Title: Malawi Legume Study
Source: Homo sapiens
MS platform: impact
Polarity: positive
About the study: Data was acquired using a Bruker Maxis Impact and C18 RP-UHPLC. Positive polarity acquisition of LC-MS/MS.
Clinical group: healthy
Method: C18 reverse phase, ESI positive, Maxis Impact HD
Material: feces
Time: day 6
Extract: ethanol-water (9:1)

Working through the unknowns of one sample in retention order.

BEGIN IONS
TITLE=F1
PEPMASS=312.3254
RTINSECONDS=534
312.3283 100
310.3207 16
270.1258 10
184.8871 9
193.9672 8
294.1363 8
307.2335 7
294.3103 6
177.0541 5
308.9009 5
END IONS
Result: Tentative composition C20H42NO+. A better scan would help confirm this.

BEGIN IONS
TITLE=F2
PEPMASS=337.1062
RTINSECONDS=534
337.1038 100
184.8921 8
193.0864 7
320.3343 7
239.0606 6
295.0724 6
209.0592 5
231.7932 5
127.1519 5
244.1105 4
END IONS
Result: Tentative composition C18H18NaO5+. A better scan would help confirm this.

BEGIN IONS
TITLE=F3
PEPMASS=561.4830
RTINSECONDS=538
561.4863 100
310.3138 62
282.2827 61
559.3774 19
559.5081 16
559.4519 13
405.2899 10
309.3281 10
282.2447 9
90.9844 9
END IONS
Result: Tentative composition C36H65O4+. A better scan would help confirm this. Some main peaks are unassigned, so the spectrum may be mixed.

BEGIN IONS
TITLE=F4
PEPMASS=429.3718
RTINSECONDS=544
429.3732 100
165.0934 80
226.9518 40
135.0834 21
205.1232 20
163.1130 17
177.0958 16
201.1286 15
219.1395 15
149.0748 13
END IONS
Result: Composition C29H49O2+; not identified further.

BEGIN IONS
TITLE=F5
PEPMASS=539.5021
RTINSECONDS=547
311.2960 100 C20H39O2+
312.2997 27
247.2462 13
265.2578 12
264.2715 10
248.2465 10
237.2232 9 C16H29O+
266.2601 8
537.5283 7
537.4452 7
END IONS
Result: Tentative composition C34H67O4+. Estimated probability 0.75.

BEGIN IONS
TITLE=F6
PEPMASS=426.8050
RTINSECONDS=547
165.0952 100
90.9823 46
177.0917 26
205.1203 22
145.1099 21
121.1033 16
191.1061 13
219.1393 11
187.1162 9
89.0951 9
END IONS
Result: Low-mass fragments fit 89.0951 C5H13O+. Formula: undetermined. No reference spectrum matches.

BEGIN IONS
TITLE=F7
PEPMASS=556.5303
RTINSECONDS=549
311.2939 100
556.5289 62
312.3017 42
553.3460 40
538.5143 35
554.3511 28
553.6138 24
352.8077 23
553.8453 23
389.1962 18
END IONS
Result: Tentative composition C34H70NO4+. Some main peaks are unassigned, so the spectrum may be mixed.

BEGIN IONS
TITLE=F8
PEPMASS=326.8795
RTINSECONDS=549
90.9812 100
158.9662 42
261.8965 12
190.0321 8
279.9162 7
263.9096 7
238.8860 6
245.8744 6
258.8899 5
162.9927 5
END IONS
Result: Probably not a sample metabolite as such: salt cluster ion, C2H6O6Cl2Na4K+. Estimated probability 0.97.

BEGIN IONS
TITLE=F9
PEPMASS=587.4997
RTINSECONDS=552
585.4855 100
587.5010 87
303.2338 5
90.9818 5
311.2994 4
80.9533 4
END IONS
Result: Tentative composition C36H68NaO4+. A better scan would help confirm this.

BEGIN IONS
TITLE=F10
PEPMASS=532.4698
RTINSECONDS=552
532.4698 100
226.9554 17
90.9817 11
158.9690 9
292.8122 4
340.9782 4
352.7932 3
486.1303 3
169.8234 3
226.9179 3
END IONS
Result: Composition C32H63NNaO3+; not identified further. Another ion of the same compound would help confirm this.

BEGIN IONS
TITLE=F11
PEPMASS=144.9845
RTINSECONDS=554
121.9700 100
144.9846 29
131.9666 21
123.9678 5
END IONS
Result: Tentative composition C5H2N2NaS+. A better scan would help confirm this. Some main peaks are unassigned, so the spectrum may be mixed.

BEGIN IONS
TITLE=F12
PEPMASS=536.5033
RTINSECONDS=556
311.2967 100 C20H39O2+
265.2545 27 C18H33O+
247.2438 20 C18H31+
518.4933 17 C34H64NO2+ (H2O lost)
262.2552 13 C18H32N+
121.1036 9
163.1504 8
149.1373 8
135.1222 7
263.2590 7
END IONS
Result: C34H66NO3+; most likely C34H65NO3 as [M+H]+. No structure assigned. A better scan would help confirm this. Estimated probability 0.86.

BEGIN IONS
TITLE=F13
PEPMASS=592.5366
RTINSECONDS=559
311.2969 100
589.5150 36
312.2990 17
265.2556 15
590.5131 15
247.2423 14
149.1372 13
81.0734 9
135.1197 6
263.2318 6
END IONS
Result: Tentative composition C38H71O4+. What was isolated is the M+1 isotope of that ion. Estimated probability 0.75.

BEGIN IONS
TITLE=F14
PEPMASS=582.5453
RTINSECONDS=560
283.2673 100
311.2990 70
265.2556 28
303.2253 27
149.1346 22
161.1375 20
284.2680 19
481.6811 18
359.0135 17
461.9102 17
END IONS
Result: Tentative composition C36H72NO4+. Some main peaks are unassigned, so the spectrum may be mixed.

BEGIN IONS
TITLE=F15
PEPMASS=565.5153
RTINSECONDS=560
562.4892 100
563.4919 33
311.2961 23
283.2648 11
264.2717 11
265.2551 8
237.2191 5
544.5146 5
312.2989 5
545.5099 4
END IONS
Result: Tentative composition C36H69O4+. Some main peaks are unassigned, so the spectrum may be mixed.
